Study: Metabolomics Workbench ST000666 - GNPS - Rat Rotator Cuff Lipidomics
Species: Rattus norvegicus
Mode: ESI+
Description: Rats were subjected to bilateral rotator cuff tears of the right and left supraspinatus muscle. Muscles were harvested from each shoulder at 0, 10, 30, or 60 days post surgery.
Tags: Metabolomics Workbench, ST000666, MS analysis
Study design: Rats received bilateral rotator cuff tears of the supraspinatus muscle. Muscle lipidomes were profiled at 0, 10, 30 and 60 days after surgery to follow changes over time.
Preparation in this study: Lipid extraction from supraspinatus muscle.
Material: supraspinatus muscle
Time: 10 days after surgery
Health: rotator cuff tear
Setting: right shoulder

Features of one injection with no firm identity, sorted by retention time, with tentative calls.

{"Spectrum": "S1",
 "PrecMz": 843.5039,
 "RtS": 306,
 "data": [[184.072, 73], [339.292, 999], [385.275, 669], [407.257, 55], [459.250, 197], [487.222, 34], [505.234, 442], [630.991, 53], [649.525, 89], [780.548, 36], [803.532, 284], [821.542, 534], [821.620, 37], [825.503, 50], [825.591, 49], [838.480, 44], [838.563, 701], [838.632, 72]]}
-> Tentative composition C44H76O13P+.

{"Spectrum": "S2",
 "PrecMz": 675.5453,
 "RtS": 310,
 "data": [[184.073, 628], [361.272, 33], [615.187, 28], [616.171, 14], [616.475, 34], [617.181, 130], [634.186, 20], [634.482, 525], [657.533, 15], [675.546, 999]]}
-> Probably SM 32:1;O2, C37H75N2O6P, as [M+H]+.

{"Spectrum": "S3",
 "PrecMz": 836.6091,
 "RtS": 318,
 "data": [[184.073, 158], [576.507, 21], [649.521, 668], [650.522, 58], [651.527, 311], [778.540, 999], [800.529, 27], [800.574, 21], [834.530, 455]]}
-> A weak lead: PC 40:6, C48H84NO8P, [M+H]+. The selected precursor is its M+2 isotope peak.

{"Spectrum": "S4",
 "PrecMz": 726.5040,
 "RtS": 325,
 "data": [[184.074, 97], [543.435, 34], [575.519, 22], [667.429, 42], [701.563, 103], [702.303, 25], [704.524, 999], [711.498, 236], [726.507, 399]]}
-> Tentative composition C38H74NNaO8P+. Some main peaks are unassigned, so the spectrum may be mixed.

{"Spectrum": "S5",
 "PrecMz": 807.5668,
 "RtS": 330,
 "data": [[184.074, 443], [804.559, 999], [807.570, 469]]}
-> Tentative composition C45H80N2O8P+. Some main peaks are unassigned, so the spectrum may be mixed.

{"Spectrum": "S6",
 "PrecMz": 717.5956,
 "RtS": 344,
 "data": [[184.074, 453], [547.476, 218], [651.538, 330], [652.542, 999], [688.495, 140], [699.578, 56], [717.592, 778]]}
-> Tentative composition C40H82N2O6P+. A better scan would help confirm this.

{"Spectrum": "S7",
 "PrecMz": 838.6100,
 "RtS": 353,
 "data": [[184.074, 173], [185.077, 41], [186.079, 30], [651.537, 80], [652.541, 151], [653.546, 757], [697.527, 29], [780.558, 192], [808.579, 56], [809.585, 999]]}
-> Tentative composition C46H85N3O8P+. Another ion of the same compound would help confirm this.
Fragment ions: m/z 809.585 C45H82N2O8P+ loss of CH3N | m/z 780.558 C44H79NO8P+ loss of C2H6N2 | m/z 184.074 C5H15NO4P+

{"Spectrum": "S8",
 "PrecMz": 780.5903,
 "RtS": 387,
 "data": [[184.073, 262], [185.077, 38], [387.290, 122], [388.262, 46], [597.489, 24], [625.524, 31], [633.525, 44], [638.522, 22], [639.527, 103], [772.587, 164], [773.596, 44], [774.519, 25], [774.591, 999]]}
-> Tentative composition C45H83NO7P+.
